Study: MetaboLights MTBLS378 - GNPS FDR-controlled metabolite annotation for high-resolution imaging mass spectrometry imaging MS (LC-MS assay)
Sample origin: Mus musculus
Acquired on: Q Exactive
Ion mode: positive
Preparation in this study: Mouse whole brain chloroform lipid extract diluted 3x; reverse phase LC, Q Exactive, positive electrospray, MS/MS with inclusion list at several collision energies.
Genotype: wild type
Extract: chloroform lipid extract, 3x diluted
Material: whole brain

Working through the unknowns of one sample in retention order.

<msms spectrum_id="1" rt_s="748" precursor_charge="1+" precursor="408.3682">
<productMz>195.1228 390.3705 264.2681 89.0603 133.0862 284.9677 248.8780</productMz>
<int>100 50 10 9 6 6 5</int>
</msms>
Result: Ion C22H50NO5+, likely [M+NH4]+ of C22H46O5; structure open. (p = 0.72).
Structure candidates for C22H46O5 [M+NH4]+, most likely first: 2-[2-[2-(2-tetradecoxyethoxy)ethoxy]ethoxy]ethanol, CCCCCCCCCCCCCCOCCOCCOCCOCCO (43%) | 2-[2-[2-(2-tetradecan-6-yloxyethoxy)ethoxy]ethoxy]ethanol, CCCCCCCCC(CCCCC)OCCOCCOCCOCCO (4%) | 2-[2-[2-(2-tetradecan-4-yloxyethoxy)ethoxy]ethoxy]ethanol, CCCCCCCCCCC(CCC)OCCOCCOCCOCCO (3%) | not listed (50%)
Peak formulas, by exact mass: 195.1228 C8H19O5+

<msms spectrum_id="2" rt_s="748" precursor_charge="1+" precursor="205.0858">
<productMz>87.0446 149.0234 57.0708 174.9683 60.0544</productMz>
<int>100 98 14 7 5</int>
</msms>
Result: [M+H-H2O]+ of C12H14O4; probably Monobutyl phthalate, CCCCOC(=O)c1ccccc1C(=O)O or a near isomer. (p = 0.80).
Structure candidates for C12H14O4 [M+H-H2O]+, most likely first: Monobutyl phthalate, CCCCOC(=O)c1ccccc1C(=O)O (37%) | not listed (63%)
Peak formulas, by exact mass: 57.0708 C4H9+ | 87.0446 C4H7O2+ | 149.0234 C8H5O3+ (loss of C4H8)

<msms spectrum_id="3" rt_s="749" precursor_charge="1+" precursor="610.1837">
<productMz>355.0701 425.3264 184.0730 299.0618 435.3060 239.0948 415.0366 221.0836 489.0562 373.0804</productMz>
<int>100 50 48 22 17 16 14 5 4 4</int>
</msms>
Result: Reads as siloxane background ion. (p = 0.95)

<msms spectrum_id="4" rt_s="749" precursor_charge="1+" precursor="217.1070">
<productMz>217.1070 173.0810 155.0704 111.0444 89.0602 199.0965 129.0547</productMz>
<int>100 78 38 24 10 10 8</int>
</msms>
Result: Tentatively Lactone G (AA-DEG), O=C1CCCCC(=O)OCCOCCO1 (C10H16O5, [M+H]+). This scan alone may not settle the call. (p = 0.58).
Structure candidates for C10H16O5 [M+H]+, most likely first: Lactone G (AA-DEG), O=C1CCCCC(=O)OCCOCCO1 (58%) | not listed (42%)
Peak formulas, by exact mass: 89.0602 C4H9O2+ | 111.0444 C6H7O2+ | 129.0547 C6H9O3+ (loss of C4H8O2) | 155.0704 C8H11O3+ (loss of C2H6O2) | 173.0810 C8H13O4+ (loss of C2H4O) | 199.0965 C10H15O4+ (loss of H2O) | 217.1070 precursor

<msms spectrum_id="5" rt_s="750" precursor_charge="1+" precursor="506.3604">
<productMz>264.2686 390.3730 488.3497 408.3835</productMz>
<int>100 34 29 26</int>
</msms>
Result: Probably CerP 26:1;O2, C26H52NO6P, as [M+H]+. (p = 0.79).
Peak formulas, by exact mass: 264.2686 C18H34N+ | 408.3835 C26H50NO2+ (loss of H3PO4) | 488.3497 C26H51NO5P+ (loss of H2O)

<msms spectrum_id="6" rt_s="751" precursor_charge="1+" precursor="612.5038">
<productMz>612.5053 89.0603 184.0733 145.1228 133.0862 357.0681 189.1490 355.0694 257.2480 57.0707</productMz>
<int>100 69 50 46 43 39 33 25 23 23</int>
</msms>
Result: Low-mass fragments fit 145.1228 C8H17O2+, 133.0862 C6H13O3+, 89.0603 C4H9O2+. Possible markers: 133.0862 (polyethylene glycol unit), 89.0603 (polyethylene glycol unit).

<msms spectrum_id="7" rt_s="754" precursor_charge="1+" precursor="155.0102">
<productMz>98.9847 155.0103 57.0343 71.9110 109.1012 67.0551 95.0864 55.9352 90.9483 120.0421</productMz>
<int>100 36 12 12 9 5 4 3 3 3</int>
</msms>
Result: Best ion formula, uncertain: C3H8O5P+. Possibly formed in the source. (p = 0.83).
Peak formulas, by exact mass: 57.0343 C3H5O+ (loss of H3PO4) | 98.9847 H4O4P+ (loss of C3H4O) | 155.0103 precursor

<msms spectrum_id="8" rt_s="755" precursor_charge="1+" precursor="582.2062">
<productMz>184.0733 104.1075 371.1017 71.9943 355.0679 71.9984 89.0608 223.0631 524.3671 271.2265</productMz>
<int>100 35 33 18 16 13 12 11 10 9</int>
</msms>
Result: Reads as siloxane background ion. This scan alone may not settle the call. (p = 0.93)

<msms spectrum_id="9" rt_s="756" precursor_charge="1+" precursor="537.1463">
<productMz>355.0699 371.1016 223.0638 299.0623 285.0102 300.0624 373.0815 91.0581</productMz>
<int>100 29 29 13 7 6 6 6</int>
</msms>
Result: Reads as siloxane background ion. (p = 0.95)

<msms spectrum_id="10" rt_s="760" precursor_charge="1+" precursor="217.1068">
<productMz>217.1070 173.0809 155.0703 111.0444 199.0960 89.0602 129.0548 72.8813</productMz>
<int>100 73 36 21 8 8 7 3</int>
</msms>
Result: Tentatively Lactone G (AA-DEG), O=C1CCCCC(=O)OCCOCCO1 (C10H16O5, [M+H]+). This scan alone may not settle the call. (p = 0.58).
Structure candidates for C10H16O5 [M+H]+, most likely first: Lactone G (AA-DEG), O=C1CCCCC(=O)OCCOCCO1 (58%) | not listed (42%)
Peak formulas, by exact mass: 89.0602 C4H9O2+ | 111.0444 C6H7O2+ | 129.0548 C6H9O3+ (loss of C4H8O2) | 155.0703 C8H11O3+ (loss of C2H6O2) | 173.0809 C8H13O4+ (loss of C2H4O) | 199.0960 C10H15O4+ (loss of H2O) | 217.1070 precursor

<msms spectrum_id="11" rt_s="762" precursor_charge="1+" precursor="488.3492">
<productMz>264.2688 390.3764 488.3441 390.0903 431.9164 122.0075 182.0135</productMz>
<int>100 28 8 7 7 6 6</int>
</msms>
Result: Tentatively the lipid CerP 26:1;O2 (C26H52NO6P, [M+H-H2O]+). (p = 0.51).
Peak formulas, by exact mass: 264.2688 C18H34N+ | 488.3441 precursor

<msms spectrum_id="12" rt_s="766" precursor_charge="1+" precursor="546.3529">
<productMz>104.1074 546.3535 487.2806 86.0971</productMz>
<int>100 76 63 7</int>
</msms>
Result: Tentatively the lipid LPC 18:0 (C26H54NO7P, [M+Na]+). (p = 0.61).
Peak formulas, by exact mass: 86.0971 C5H12N+ | 104.1074 C5H14NO+ | 487.2806 C23H45NaO7P+ (loss of C3H9N) | 546.3535 precursor

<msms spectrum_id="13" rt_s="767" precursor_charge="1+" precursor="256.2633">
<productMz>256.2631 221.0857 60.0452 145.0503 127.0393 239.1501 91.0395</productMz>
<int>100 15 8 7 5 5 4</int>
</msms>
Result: Best ion formula, uncertain: C16H34NO+.

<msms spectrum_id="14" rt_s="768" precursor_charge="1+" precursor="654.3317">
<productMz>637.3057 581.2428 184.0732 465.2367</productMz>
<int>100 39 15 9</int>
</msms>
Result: Ion C33H54NO8P2+, likely [M+NH4]+ of C33H50O8P2; structure open. This scan alone may not settle the call. (p = 0.75).
Structure candidates for C33H50O8P2 [M+NH4]+, most likely first: CC(C)(C)c1ccc(OP2(=O)OCC3(CO2)COP(=O)(Oc2ccc(C(C)(C)C)cc2C(C)(C)C)OC3)c(C(C)(C)C)c1 (32%) | CC(C)(C)c1cccc(C(C)(C)C)c1OP1(=O)OCC2(CO1)COP(=O)(Oc1c(C(C)(C)C)cccc1C(C)(C)C)OC2 (in silico) (4%) | not listed (64%)
Peak formulas, by exact mass: 581.2428 C29H43O8P2+ (loss of C4H11N) | 637.3057 C33H51O8P2+ (loss of NH3)

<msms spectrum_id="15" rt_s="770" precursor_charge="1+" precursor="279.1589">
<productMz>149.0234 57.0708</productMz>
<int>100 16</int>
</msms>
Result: [M+H]+ of C16H22O4; a weak lead is Dibutyl phthalate, CCCCOC(=O)c1ccccc1C(=O)OCCCC or something close to it. Likely class: Benzene and substituted derivatives. (p = 0.55).
Structure candidates for C16H22O4 [M+H]+, most likely first: Dibutyl phthalate, CCCCOC(=O)c1ccccc1C(=O)OCCCC (55%) | Diisobutyl phthalate, CC(C)COC(=O)c1ccccc1C(=O)OCC(C)C (11%) | not listed (34%)
Peak formulas, by exact mass: 57.0708 C4H9+ | 149.0234 C8H5O3+

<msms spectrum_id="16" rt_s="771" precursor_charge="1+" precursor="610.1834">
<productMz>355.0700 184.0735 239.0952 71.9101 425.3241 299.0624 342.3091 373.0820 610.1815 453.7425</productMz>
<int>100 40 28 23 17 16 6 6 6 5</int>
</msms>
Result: Reads as siloxane background ion. (p = 0.95)

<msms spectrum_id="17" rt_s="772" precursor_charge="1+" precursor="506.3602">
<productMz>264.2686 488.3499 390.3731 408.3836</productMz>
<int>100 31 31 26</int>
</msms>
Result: Probably CerP 26:1;O2, C26H52NO6P, as [M+H]+. (p = 0.80).
Peak formulas, by exact mass: 264.2686 C18H34N+ | 408.3836 C26H50NO2+ (loss of H3PO4) | 488.3499 C26H51NO5P+ (loss of H2O)

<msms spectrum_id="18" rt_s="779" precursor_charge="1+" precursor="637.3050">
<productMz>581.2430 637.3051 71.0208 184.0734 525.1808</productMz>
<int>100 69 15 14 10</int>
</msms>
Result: Best ion formula, uncertain: C33H51O8P2+. This ion alone may not settle the call. (p = 0.73).
Peak formulas, by exact mass: 525.1808 C25H35O8P2+ | 581.2430 C29H43O8P2+ (loss of C4H8) | 637.3051 precursor

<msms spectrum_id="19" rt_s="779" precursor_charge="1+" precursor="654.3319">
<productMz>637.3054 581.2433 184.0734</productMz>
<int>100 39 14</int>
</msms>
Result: Ion C33H54NO8P2+, likely [M+NH4]+ of C33H50O8P2; structure open. This scan alone may not settle the call. (p = 0.75).
Structure candidates for C33H50O8P2 [M+NH4]+, most likely first: CC(C)(C)c1ccc(OP2(=O)OCC3(CO2)COP(=O)(Oc2ccc(C(C)(C)C)cc2C(C)(C)C)OC3)c(C(C)(C)C)c1 (32%) | CC(C)(C)c1cccc(C(C)(C)C)c1OP1(=O)OCC2(CO1)COP(=O)(Oc1c(C(C)(C)C)cccc1C(C)(C)C)OC2 (in silico) (4%) | not listed (64%)
Peak formulas, by exact mass: 581.2433 C29H43O8P2+ (loss of C4H11N) | 637.3054 C33H51O8P2+ (loss of NH3)

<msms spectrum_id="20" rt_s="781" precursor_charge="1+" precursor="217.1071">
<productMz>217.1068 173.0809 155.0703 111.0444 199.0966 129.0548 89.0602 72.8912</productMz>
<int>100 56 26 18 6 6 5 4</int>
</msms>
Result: Tentatively Lactone G (AA-DEG), O=C1CCCCC(=O)OCCOCCO1 (C10H16O5, [M+H]+). This scan alone may not settle the call. (p = 0.58).
Structure candidates for C10H16O5 [M+H]+, most likely first: Lactone G (AA-DEG), O=C1CCCCC(=O)OCCOCCO1 (58%) | not listed (42%)
Peak formulas, by exact mass: 89.0602 C4H9O2+ | 111.0444 C6H7O2+ | 129.0548 C6H9O3+ (loss of C4H8O2) | 155.0703 C8H11O3+ (loss of C2H6O2) | 173.0809 C8H13O4+ (loss of C2H4O) | 199.0966 C10H15O4+ (loss of H2O) | 217.1068 precursor

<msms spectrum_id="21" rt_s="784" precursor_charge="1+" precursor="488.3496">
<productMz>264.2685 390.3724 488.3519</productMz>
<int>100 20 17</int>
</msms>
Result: Probably CerP 26:1;O2, C26H52NO6P, as [M+H-H2O]+. (p = 0.81).
Peak formulas, by exact mass: 264.2685 C18H34N+ | 390.3724 C26H48NO+ (loss of H3PO4) | 488.3519 precursor

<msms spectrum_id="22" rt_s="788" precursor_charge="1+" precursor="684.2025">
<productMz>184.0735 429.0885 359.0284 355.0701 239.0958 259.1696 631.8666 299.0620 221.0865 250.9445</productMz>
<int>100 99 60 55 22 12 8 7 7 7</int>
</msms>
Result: Reads as siloxane background ion. (p = 0.95)

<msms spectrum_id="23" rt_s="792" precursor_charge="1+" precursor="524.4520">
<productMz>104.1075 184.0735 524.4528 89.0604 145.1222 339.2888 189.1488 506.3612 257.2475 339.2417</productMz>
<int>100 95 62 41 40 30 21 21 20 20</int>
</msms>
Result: Low-mass fragments fit 145.1222 C8H17O2+, 104.1075 C5H14NO+, 89.0604 C4H9O2+. Possible markers: 104.1075 (choline), 89.0604 (polyethylene glycol unit).

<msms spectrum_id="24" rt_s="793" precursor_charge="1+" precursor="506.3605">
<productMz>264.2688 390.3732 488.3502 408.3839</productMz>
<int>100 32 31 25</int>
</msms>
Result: Probably CerP 26:1;O2, C26H52NO6P, as [M+H]+. (p = 0.80).
Peak formulas, by exact mass: 264.2688 C18H34N+ | 408.3839 C26H50NO2+ (loss of H3PO4) | 488.3502 C26H51NO5P+ (loss of H2O)

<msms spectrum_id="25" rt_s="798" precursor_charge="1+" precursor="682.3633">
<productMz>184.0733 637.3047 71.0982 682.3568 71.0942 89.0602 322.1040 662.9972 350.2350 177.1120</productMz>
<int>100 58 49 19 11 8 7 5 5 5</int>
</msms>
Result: Losses from the precursor: C2H7N to 637.3047. Low-mass fragments fit 89.0602 C4H9O2+.

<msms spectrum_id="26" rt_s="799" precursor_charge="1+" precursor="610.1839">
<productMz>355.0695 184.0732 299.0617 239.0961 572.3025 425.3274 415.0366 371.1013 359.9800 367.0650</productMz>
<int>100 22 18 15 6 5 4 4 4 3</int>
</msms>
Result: Reads as siloxane background ion. (p = 0.95)

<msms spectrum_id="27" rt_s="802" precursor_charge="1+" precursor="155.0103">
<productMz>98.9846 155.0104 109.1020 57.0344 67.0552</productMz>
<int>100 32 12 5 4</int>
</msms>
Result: The ion is C3H8O5P+. This scan alone may not settle the call. (p = 0.97).
Structure candidates for C3H9O6P [M+H-H2O]+, most likely first: Glycerol 3-phosphate, O=P(O)(O)OCC(O)CO (30%) | not listed (70%)
Peak formulas, by exact mass: 57.0344 C3H5O+ (loss of H3PO4) | 98.9846 H4O4P+ (loss of C3H4O) | 155.0104 precursor

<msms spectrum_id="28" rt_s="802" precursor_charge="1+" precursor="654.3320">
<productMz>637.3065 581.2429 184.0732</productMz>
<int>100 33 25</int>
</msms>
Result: Best ion formula, uncertain: C33H54NO8P2+. This scan alone may not settle the call. (p = 0.79).
Peak formulas, by exact mass: 581.2429 C29H43O8P2+ (loss of C4H11N) | 637.3065 C33H51O8P2+ (loss of NH3)

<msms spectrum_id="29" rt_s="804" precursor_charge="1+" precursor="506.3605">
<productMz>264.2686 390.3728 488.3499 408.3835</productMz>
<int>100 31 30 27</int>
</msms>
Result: Probably CerP 26:1;O2, C26H52NO6P, as [M+H]+. (p = 0.80).
Peak formulas, by exact mass: 264.2686 C18H34N+ | 408.3835 C26H50NO2+ (loss of H3PO4) | 488.3499 C26H51NO5P+ (loss of H2O)

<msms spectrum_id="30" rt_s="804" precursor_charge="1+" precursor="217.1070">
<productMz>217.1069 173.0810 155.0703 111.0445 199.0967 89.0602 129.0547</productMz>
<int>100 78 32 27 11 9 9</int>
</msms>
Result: Tentatively Lactone G (AA-DEG), O=C1CCCCC(=O)OCCOCCO1 (C10H16O5, [M+H]+). This scan alone may not settle the call. (p = 0.58).
Structure candidates for C10H16O5 [M+H]+, most likely first: Lactone G (AA-DEG), O=C1CCCCC(=O)OCCOCCO1 (58%) | not listed (42%)
Peak formulas, by exact mass: 89.0602 C4H9O2+ | 111.0445 C6H7O2+ | 129.0547 C6H9O3+ (loss of C4H8O2) | 155.0703 C8H11O3+ (loss of C2H6O2) | 173.0810 C8H13O4+ (loss of C2H4O) | 199.0967 C10H15O4+ (loss of H2O) | 217.1069 precursor
